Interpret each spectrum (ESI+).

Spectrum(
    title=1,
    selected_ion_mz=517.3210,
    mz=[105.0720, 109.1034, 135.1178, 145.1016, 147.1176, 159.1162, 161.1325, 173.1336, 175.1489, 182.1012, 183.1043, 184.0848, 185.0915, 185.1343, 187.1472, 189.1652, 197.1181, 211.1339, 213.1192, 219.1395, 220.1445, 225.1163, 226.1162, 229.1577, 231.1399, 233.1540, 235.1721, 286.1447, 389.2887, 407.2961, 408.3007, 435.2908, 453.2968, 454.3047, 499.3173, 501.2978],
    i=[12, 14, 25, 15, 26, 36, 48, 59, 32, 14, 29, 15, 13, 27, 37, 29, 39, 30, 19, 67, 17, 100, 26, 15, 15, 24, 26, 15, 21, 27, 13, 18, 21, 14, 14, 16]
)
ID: Fragments with one fitting formula: 161.1325 C12H17+, 159.1162 C12H15+, 145.1016 C11H13+. Retention time: 305 s.

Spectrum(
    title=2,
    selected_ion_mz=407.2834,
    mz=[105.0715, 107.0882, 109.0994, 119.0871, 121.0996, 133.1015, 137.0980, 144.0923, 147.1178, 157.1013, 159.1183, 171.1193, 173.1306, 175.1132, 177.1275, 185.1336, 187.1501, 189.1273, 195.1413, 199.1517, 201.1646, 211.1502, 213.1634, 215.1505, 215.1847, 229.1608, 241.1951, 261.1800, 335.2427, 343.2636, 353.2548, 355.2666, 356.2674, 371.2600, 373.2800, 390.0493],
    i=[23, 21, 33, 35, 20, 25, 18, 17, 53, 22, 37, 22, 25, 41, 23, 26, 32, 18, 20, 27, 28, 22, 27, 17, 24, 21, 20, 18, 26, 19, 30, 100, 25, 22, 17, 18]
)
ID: Fragments with one fitting formula: 157.1013 C12H13+, 133.1015 C10H13+. Retention time: 306 s.

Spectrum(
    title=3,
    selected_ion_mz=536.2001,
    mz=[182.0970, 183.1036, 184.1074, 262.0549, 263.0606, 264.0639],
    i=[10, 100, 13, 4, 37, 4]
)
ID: Formula candidates: C26H31N3NaO8+, score 0.43. Retention time: 308 s.

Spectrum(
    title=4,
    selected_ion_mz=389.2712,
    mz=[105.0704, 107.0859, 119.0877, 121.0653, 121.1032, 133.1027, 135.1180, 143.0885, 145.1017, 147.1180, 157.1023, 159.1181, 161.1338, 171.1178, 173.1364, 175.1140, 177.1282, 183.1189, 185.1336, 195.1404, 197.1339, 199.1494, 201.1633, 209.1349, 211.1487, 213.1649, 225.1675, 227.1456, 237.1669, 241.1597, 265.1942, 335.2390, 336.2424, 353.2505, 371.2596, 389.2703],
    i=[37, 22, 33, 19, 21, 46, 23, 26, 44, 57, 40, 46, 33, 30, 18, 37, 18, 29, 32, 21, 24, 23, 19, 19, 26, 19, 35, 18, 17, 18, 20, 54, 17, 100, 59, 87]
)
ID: Mass differences fit H2O to 371.2596, 2 H2O to 353.2505, 3 H2O to 335.2390. Fragments with one fitting formula: 145.1017 C11H13+, 121.0653 C8H9O+, 107.0859 C8H11+, 105.0704 C8H9+. Retention time: 311 s.

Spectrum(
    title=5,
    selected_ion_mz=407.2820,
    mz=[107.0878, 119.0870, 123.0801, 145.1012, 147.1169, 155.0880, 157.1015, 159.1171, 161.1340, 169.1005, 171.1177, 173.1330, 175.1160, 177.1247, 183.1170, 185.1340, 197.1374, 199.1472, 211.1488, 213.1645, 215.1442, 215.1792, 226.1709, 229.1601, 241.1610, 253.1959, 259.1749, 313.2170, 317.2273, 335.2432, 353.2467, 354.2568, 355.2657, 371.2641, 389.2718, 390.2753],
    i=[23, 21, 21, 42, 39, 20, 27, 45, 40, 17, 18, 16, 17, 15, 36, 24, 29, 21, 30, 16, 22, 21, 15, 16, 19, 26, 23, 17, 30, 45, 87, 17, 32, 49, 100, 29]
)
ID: Mass differences fit H2O to 389.2718. Fragments with one fitting formula: 173.1330 C13H17+, 169.1005 C13H13+, 159.1171 C12H15+, 157.1015 C12H13+, 147.1169 C11H15+, 145.1012 C11H13+, 123.0801 C8H11O+. Retention time: 311 s.

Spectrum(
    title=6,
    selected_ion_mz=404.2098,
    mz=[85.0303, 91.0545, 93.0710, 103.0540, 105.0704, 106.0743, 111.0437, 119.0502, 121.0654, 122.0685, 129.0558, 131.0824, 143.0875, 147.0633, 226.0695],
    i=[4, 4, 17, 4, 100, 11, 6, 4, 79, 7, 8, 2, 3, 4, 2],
    assignment=["", "", "", "", "C8H9+", "", "C6H7O2+", "", "C8H9O+", "", "", "", "", "", ""]
)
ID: Tentative composition C23H26N5O2+. This scan alone may not settle the call. Confidence 0.70. Retention time: 316 s.
Possible structures for C23H27N5O3 [M+H-H2O]+ (probability): Prazobind, COc1cc2nc(N3CCN(C(=O)C4=CC5C=CC4CC5)CC3)nc(N)c2cc1OC (0.30); something else (0.70)

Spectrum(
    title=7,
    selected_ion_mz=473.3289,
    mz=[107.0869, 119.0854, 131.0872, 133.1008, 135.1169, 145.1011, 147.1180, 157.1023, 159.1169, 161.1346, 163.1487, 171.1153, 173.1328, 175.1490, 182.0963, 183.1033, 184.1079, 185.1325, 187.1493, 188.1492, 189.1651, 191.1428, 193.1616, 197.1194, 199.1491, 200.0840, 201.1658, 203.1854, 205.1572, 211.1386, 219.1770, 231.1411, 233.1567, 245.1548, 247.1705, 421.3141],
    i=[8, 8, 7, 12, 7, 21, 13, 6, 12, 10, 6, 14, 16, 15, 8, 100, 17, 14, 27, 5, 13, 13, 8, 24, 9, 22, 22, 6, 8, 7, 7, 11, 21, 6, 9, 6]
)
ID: Fragments with one fitting formula: 173.1328 C13H17+, 159.1169 C12H15+, 145.1011 C11H13+, 135.1169 C10H15+, 133.1008 C10H13+, 119.0854 C9H11+. Retention time: 318 s.

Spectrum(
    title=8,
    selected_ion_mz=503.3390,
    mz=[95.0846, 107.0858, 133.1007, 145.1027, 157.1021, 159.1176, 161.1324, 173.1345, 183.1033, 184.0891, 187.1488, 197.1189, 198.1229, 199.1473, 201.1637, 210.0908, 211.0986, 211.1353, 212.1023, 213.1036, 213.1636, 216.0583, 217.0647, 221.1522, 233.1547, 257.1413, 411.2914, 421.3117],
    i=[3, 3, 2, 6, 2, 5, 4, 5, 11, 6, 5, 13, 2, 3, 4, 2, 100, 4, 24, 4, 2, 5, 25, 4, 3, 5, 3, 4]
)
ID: Tentative composition C30H47O6+. This scan alone may not settle the call. Some main peaks are unassigned, so the spectrum may be mixed. Retention time: 320 s.

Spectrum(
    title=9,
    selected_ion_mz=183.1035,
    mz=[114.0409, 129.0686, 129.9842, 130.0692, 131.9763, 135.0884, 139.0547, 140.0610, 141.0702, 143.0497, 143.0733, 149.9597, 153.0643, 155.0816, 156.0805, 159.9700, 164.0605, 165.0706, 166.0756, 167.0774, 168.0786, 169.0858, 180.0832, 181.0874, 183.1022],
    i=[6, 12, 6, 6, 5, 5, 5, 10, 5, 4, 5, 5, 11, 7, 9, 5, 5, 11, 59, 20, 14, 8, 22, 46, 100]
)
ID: Fragments with one fitting formula: 156.0805 C11H10N+, 141.0702 C11H9+, 139.0547 C11H7+. Retention time: 320 s.

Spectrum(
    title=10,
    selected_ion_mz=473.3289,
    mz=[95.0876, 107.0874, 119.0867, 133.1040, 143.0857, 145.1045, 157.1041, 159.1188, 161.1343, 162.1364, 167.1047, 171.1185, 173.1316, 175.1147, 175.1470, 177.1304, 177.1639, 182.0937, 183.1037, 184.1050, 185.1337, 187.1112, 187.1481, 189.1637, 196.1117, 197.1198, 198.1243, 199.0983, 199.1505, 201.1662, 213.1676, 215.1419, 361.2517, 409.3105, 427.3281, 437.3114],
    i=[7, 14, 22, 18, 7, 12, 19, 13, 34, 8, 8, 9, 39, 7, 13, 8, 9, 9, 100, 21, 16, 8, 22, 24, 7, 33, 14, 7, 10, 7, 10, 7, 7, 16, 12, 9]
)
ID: Fragments with one fitting formula: 173.1316 C13H17+, 143.0857 C11H11+. Retention time: 321 s.

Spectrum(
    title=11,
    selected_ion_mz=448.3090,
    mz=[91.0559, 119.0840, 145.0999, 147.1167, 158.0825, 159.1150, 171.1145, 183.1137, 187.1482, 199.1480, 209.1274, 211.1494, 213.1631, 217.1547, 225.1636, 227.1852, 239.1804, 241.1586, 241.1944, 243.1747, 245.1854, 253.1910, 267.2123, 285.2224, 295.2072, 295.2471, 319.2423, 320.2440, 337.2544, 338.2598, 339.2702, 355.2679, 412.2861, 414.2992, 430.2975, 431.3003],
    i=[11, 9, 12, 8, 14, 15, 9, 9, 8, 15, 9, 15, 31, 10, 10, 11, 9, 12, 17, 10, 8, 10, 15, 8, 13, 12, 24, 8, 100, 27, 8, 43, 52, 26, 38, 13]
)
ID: Mass differences fit H2O to 430.2975. Fragments with one fitting formula: 147.1167 C11H15+. Retention time: 323 s.

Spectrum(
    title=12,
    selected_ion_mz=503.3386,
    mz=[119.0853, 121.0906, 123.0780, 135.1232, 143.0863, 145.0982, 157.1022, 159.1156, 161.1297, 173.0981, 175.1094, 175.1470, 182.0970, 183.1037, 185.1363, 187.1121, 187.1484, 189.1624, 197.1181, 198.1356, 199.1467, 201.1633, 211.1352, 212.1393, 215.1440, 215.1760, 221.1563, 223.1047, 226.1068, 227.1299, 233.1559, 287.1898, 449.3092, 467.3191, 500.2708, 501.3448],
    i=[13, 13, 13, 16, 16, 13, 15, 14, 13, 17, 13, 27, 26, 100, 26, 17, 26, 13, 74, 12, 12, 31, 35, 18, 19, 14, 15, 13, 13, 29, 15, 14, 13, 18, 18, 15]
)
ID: Tentative composition C30H47O6+. This scan alone may not settle the call. Some main peaks are unassigned, so the spectrum may be mixed. Retention time: 328 s.

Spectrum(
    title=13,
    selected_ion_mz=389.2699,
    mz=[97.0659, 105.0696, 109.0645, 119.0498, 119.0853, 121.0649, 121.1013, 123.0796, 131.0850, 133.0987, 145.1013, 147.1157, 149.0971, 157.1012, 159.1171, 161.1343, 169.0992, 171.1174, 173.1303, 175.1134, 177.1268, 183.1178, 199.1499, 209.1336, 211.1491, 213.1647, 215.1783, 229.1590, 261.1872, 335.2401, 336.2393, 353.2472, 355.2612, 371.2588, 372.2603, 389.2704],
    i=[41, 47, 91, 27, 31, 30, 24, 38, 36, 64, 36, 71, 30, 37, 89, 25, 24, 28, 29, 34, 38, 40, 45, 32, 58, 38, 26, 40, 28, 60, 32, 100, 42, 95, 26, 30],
    assignment=["", "C8H9+", "C7H9O+", "C8H7O+", "C9H11+", "C8H9O+", "C9H13+", "C8H11O+", "C10H11+", "", "C11H13+", "", "", "C12H13+", "C12H15+", "", "", "C13H15+", "", "", "C12H17O+", "", "", "", "", "", "C16H23+", "C16H21O+", "", "", "", "C24H33O2+ (loss of 2 H2O)", "", "C24H35O3+ (loss of H2O)", "", "precursor"]
)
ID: Tentative composition C24H37O4+. Class: Steroids and steroid derivatives. Confidence 0.84. Retention time: 330 s.

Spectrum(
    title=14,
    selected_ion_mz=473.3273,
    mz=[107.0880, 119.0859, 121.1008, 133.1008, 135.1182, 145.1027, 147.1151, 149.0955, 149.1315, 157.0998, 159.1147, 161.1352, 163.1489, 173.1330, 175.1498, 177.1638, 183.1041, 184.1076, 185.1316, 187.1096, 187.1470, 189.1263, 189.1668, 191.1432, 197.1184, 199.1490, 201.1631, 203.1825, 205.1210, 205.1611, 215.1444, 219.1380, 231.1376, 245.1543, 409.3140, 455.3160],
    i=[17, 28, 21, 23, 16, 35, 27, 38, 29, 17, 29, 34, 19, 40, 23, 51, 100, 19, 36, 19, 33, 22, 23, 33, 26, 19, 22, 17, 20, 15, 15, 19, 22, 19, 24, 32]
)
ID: Ion formula C29H45O5+; adduct and structure open. This scan alone may not settle the call. Retention time: 335 s.

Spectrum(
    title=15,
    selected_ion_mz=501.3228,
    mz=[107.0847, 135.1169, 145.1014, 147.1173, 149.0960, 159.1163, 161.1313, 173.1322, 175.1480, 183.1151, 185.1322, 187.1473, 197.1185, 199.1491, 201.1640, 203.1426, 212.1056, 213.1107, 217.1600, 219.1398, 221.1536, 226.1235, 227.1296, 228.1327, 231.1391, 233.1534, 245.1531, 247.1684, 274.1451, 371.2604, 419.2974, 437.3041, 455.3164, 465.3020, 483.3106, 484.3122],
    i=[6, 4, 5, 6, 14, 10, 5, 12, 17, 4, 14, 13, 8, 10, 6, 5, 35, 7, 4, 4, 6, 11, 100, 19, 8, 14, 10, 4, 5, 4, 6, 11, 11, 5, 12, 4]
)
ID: Likely formula C30H44O6 ([M+H]+, ion C30H45O6+). Retention time: 338 s.

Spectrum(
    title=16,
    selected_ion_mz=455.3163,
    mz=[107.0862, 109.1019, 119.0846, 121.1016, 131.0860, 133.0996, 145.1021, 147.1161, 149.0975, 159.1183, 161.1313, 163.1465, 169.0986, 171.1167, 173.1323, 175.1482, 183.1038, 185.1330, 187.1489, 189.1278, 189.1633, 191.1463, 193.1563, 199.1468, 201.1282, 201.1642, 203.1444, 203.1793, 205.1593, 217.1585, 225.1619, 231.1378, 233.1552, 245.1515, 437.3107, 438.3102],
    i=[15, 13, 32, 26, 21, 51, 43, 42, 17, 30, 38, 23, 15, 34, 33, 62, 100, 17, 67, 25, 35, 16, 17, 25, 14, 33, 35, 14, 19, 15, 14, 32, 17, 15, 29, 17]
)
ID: Ion formula C29H43O4+; adduct and structure open. Retention time: 340 s.

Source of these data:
Species: Mus musculus
MS platform: impact
Study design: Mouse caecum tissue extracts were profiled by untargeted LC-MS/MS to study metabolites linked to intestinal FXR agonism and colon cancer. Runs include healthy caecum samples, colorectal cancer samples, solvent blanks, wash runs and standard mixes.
Health: healthy
Material: caecum tissue
Method: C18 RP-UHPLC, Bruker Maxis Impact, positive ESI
Extract: methanol-water (1:1)
Title: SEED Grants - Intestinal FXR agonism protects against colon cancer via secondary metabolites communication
Keywords: SEED Grants, Mouse, GNPS, Metabolomics
Repository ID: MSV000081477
